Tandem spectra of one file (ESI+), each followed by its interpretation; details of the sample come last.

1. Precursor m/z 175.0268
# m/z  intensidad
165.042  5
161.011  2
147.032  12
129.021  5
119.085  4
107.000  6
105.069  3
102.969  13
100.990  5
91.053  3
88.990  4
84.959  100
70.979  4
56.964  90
Likely calcium adduct ion: CaC5H11O4+. Observed at 204 s.

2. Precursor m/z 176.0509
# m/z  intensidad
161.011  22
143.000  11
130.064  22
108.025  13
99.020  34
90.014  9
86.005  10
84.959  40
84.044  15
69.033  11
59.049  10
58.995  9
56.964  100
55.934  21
By mass alone: 130.064 C9H8N+. Possible markers: 130.064 (indole methylene). Formula: undetermined. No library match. Observed at 204 s.

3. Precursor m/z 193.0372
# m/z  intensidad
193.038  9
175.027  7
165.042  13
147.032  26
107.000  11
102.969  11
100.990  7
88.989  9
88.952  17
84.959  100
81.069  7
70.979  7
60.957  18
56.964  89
Likely calcium adduct ion: CaC5H13O5+. Observed at 204 s.

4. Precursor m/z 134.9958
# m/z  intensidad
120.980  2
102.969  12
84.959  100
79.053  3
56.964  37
Likely calcium adduct ion: CaC2H7O4+. Observed at 205 s.

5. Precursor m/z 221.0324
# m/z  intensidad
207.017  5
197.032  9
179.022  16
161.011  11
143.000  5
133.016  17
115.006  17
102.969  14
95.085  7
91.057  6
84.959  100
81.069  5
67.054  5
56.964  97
Likely calcium adduct ion: CaC6H13O6+. Observed at 205 s.

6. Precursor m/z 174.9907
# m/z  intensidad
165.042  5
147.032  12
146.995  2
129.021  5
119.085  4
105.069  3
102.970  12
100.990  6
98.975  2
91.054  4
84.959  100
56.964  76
Likely calcium adduct ion: CaC4H7O5+. Observed at 206 s.

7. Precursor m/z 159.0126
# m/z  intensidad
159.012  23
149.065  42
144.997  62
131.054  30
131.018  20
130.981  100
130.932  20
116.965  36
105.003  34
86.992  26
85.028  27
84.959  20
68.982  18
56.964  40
Precursor loses CO to 131.018, C2H4 to 130.981, C3H6 to 116.965. Formula: undetermined. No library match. Observed at 206 s.

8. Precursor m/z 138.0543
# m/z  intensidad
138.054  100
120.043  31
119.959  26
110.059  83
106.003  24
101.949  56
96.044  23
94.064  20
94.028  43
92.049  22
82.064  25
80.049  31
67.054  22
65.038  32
Tentatively 1-(2-hydroxyethyl)pyrrole-2-carboxylic acid, O=C(O)c1cccn1CCO or a related isomer (C7H9NO3, [M+H-H2O]+). Observed at 206 s.
Ranked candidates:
0.27 1-(2-hydroxyethyl)pyrrole-2-carboxylic acid, O=C(O)c1cccn1CCO as [M+H-H2O]+
0.03 4,5-dihydro-1H-pyrano[3,4-b]pyrrol-7-one, O=C1OCCc2cc[nH]c21 as [M+H]+
0.70 none of these
Annotated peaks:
65.038 C5H5+ (loss of C2H3NO2)
67.054 C5H7+ (loss of C2HNO2)
80.049 C5H6N+ (loss of C2H2O2)
82.064 C5H8N+ (loss of C2O2)
92.049 C6H6N+ (loss of CH2O2)
94.028 C5H4NO+ (loss of C2H4O)
94.064 C6H8N+ (loss of CO2)
96.044 C5H6NO+ (loss of C2H2O)
110.059 C6H8NO+ (loss of CO)
120.043 C7H6NO+ (loss of H2O)
138.054 C7H8NO2+ precursor

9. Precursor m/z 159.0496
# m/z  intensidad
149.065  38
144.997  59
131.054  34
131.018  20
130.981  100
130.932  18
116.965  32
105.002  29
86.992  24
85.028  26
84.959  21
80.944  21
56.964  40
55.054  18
Precursor loses CO to 131.054, C2H4 to 131.018. Formula: undetermined. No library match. Observed at 208 s.

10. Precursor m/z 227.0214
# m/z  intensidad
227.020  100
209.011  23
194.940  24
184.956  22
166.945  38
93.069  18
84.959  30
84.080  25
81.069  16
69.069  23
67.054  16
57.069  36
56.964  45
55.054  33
Precursor loses H2O to 209.011. By mass alone: 69.069 C5H9+, 67.054 C5H7+, 57.069 C4H9+, 55.054 C4H7+. Formula: undetermined. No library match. Observed at 208 s.

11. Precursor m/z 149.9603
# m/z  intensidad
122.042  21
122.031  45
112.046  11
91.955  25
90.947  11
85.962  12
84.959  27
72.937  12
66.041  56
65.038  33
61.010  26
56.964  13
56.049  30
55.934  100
Likely iron adduct ion: FeC2H6O4+. This scan alone may not settle the call. Observed at 208 s.

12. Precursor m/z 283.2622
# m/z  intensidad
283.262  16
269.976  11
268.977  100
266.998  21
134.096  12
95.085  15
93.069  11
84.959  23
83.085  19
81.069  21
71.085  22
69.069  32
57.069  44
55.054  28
Composition C18H35O2+; not identified further. Class: Fatty Acyls. Observed at 209 s.
Annotated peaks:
55.054 C4H7+
57.069 C4H9+
69.069 C5H9+
71.085 C5H11+
81.069 C6H9+
83.085 C6H11+
93.069 C7H9+
95.085 C7H11+
283.262 C18H35O2+ precursor

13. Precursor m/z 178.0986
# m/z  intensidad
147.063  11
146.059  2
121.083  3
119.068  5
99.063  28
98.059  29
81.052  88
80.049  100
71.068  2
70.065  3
By mass alone: 98.059 C5H8NO+, 80.049 C5H6N+. Formula: undetermined. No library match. Observed at 209 s.

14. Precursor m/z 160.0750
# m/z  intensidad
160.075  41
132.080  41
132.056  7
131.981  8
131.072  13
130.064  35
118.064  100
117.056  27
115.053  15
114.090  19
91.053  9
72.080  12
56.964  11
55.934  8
Likely Indole-3-acetaldehyde, O=CCc1c[nH]c2ccccc12 or a close isomer (C10H9NO, [M+H]+). Class: Indoles and derivatives. Observed at 209 s.
Ranked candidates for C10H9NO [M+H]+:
0.39 Indole-3-acetaldehyde, O=CCc1c[nH]c2ccccc12
0.61 none of these
Annotated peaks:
91.053 C7H7+ (loss of C3H3NO)
115.053 C9H7+ (loss of CH3NO)
117.056 C8H7N+•
118.064 C8H8N+ (loss of C2H2O)
130.064 C9H8N+ (loss of CH2O)
131.072 C9H9N+•
132.080 C9H10N+ (loss of CO)
160.075 C10H10NO+ precursor

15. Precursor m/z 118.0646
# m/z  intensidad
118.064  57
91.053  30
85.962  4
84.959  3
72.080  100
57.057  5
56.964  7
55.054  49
Best ion formula, uncertain: C8H8N+. May be an in-source fragment. Observed at 209 s.

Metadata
Organism or sample type: Homo sapiens
Instrument: Orbitrap Fusion Lumos
Preparation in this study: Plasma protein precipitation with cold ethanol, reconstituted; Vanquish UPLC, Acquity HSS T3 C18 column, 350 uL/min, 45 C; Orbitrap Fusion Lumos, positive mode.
Group: suite 2 material B
Extract: cold ethanol protein precipitation
Method: C18 HSS T3, positive mode
Material: plasma (NIST RM 8231 suite)
Study: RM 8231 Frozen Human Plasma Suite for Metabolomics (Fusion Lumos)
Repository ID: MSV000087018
